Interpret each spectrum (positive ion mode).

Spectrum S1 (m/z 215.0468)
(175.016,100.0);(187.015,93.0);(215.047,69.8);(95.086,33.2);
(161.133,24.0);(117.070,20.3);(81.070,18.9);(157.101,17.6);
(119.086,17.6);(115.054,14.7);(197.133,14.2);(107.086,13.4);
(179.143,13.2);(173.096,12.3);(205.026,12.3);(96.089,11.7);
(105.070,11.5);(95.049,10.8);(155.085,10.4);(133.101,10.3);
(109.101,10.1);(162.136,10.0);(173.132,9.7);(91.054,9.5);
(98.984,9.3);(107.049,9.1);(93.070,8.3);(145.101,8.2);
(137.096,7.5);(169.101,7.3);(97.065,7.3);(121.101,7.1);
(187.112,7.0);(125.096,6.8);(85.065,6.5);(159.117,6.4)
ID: Mass differences fit C2H4 to 187.015, H3PO4 to 117.070. Assigned ions: 187.015 C7H8O4P+, 175.016 C6H8O4P+, 117.070 C9H9+, 95.086 C7H11+. Likely formula C9H11O4P ([M+H]+, ion C9H12O4P+). It comes off at 7.2 min.

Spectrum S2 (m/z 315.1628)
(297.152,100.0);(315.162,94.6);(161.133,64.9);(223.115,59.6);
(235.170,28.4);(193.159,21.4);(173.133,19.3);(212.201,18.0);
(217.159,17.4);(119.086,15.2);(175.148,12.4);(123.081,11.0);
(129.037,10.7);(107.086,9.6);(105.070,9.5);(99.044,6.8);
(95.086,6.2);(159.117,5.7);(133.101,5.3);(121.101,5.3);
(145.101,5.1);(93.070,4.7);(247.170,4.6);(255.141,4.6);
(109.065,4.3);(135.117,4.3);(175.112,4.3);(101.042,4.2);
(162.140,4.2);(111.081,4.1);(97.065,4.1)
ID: Mass differences fit H2O to 297.152. Assigned ions: 297.152 C16H25O3S+, 223.115 C13H19OS+, 161.133 C12H17+. Likely formula C16H26O4S ([M+H]+, ion C16H27O4S+). It comes off at 7.3 min.

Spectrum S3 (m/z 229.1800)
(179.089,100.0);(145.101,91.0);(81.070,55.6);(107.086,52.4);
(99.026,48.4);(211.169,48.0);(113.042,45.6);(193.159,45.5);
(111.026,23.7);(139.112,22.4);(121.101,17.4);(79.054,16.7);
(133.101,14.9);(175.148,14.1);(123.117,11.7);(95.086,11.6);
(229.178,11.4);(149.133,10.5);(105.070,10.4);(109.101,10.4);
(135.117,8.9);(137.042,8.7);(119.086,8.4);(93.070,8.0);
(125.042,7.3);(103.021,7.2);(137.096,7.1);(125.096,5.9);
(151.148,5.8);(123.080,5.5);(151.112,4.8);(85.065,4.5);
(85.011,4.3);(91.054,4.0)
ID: Mass differences fit H2O to 211.169, 2 H2O to 193.159, 3 H2O to 175.148. Fragments: 145.101 C11H13+, 81.070 C6H9+. Likely formula C13H24O3 ([M+H]+, ion C13H25O3+). It comes off at 7.1 min.

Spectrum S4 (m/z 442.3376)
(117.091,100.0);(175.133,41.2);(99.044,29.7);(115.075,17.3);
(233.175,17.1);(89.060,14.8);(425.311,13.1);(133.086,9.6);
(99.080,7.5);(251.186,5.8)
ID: Mass differences fit NH3 to 425.311. Fragments: 175.133 C9H19O3+, 117.091 C6H13O2+. [M+NH4]+ of C21H44O8; probably PPG (7), CC(O)COC(C)COC(C)COC(C)COC(C)COC(C)COC(C)CO or a near isomer. Likely class: Organooxygen compounds. It comes off at 7.3 min.
Ranked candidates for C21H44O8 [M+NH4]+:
PPG (7), CC(O)COC(C)COC(C)COC(C)COC(C)COC(C)COC(C)CO, p=43%
OCCCOCCCOCCCOCCCOCCCOCCCOCCCO, p=10%
CC(O)COCC(C)OCC(C)OCC(C)OCC(C)OCC(C)OCC(C)O, p=7%
not listed, p=40%

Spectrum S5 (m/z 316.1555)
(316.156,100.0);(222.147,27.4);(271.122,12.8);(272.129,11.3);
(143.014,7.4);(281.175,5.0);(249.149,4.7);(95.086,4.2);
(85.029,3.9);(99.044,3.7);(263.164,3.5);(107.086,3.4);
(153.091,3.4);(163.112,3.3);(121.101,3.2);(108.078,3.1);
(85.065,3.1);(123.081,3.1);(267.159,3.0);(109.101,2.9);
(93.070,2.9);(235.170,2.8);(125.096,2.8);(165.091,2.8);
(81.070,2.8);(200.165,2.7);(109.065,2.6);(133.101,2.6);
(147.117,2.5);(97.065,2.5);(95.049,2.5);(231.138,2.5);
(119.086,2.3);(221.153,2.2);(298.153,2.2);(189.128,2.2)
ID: Fragment formulas: 272.129 C11H23NNaO3S+, 222.147 C11H21NNaO2+, 95.086 C7H11+, 85.029 C4H5O2+. Ion formula probably C13H27NNaO4S+. It comes off at 7.3 min.

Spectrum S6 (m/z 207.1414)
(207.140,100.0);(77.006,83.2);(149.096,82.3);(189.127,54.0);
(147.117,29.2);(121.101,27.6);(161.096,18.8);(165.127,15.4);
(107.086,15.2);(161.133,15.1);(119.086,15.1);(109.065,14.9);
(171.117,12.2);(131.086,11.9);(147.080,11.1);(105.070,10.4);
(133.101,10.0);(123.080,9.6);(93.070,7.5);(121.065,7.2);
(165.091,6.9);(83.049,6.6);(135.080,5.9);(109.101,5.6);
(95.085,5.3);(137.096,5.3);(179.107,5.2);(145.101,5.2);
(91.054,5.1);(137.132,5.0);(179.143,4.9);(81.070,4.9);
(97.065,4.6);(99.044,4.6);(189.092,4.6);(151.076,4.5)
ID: Composition C10H23O2S+; not identified further. Another ion of the same compound would help confirm this. It comes off at 7.4 min.

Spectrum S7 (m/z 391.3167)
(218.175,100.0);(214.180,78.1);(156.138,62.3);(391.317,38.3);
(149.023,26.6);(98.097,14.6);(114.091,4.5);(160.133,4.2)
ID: Ion formula probably C20H43N2O5+. Another ion of the same compound would help confirm this. It comes off at 7.2 min.

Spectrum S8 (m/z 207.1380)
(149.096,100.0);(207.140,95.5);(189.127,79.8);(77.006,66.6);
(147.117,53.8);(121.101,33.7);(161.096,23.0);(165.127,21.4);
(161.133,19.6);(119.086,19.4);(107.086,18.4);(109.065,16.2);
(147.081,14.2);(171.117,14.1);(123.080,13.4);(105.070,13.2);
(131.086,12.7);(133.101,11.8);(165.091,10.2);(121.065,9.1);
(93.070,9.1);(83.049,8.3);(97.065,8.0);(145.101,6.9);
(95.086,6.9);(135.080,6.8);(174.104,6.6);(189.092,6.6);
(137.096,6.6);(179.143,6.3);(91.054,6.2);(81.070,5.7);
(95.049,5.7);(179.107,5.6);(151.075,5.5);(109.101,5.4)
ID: Mass differences fit H2O to 189.127, C2H2O to 165.127, C2H6O to 161.096, C2H4O2 to 147.117. Fragments with one fitting formula: 165.127 C11H17O+, 161.133 C12H17+, 149.096 C10H13O+, 147.117 C11H15+, 121.101 C9H13+. It comes off at 7.4 min.

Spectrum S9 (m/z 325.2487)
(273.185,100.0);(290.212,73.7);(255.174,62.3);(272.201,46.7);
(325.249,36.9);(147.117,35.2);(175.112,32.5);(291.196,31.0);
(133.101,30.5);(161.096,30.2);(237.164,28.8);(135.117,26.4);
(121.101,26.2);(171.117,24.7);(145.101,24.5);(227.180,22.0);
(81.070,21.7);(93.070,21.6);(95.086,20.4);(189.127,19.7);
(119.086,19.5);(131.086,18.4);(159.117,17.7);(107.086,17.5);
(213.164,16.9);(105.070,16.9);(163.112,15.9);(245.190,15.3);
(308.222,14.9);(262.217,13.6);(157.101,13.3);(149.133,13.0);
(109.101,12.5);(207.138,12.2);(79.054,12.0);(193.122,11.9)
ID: Mass differences fit NH3 to 308.222, H2O + NH3 to 290.212. Likely formula C18H32N2O3 ([M+H]+, ion C18H33N2O3+). This scan alone may not settle the call. It comes off at 7.0 min.

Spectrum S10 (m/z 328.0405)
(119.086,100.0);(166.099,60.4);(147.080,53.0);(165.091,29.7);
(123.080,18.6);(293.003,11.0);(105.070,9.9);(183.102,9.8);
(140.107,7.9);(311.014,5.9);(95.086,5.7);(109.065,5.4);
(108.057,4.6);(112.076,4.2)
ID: Mass differences fit H2O + NH3 to 293.003. Fragments with one fitting formula: 123.080 C8H11O+, 119.086 C9H11+, 109.065 C7H9O+, 105.070 C8H9+, 95.086 C7H11+. Formula candidates: C14H15ClNO4S+, score 0.42. It comes off at 7.0 min.

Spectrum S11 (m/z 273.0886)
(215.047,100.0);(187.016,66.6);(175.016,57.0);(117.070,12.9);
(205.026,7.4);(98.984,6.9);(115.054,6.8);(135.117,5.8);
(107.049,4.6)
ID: Main product ions: 215.047 C9H12O4P+, 187.016 C7H8O4P+, 175.016 C6H8O4P+. Ion formula probably C12H18O5P+. It comes off at 7.5 min.

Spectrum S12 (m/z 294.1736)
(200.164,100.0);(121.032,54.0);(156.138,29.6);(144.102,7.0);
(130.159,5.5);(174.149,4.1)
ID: Main product ions: 200.164 C11H22NO2+, 121.032 C4H9O2S+. Likely formula C13H27NO4S ([M+H]+, ion C13H28NO4S+). It comes off at 7.3 min.

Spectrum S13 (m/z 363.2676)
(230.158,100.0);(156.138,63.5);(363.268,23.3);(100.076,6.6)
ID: Fragments with one fitting formula: 156.138 C9H18NO+, 100.076 C5H10NO+. Formula candidates: C18H39N2O3S+, score 0.10. It comes off at 7.2 min.

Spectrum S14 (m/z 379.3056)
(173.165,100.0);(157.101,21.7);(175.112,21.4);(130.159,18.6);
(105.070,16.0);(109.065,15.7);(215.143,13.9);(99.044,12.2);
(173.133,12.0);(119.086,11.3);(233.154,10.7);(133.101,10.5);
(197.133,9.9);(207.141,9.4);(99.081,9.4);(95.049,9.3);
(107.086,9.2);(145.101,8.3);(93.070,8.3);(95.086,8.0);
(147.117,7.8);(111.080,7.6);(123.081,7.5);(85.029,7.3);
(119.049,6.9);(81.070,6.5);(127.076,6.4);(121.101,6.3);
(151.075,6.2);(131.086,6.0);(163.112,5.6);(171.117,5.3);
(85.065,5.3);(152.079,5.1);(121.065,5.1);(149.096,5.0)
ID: Ion formula probably C20H43O6+. This spectrum alone may not be enough to confirm it. Some main peaks are unassigned, so the spectrum may be mixed. It comes off at 7.3 min.

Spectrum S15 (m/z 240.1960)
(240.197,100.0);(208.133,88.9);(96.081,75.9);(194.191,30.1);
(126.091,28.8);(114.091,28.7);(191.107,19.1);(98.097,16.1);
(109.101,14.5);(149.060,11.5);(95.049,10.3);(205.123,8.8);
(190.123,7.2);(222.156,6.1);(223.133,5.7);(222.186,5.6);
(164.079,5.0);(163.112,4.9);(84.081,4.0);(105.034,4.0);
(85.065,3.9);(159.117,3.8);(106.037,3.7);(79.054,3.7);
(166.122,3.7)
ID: Mass differences fit CH2O2 to 194.191. Peaks explained: 194.191 C13H24N+, 126.091 C7H12NO+, 114.091 C6H12NO+, 109.101 C8H13+, 98.097 C6H12N+, 96.081 C6H10N+. Composition C14H26NO2+; not identified further. It comes off at 7.3 min.

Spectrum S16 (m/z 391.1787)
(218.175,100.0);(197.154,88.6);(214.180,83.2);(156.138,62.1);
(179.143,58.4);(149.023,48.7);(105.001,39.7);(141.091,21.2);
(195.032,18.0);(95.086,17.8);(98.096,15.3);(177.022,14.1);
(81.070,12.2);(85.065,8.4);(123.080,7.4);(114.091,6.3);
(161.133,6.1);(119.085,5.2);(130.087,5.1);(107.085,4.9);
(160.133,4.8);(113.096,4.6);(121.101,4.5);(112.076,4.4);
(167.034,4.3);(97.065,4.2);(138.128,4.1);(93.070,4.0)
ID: Fragments with one fitting formula: 156.138 C9H18NO+, 141.091 C8H13O2+, 98.096 C6H12N+, 95.086 C7H11+, 81.070 C6H9+. It comes off at 7.1 min.

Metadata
Source given for the study: environmental samples
MS platform: Q Exactive
Study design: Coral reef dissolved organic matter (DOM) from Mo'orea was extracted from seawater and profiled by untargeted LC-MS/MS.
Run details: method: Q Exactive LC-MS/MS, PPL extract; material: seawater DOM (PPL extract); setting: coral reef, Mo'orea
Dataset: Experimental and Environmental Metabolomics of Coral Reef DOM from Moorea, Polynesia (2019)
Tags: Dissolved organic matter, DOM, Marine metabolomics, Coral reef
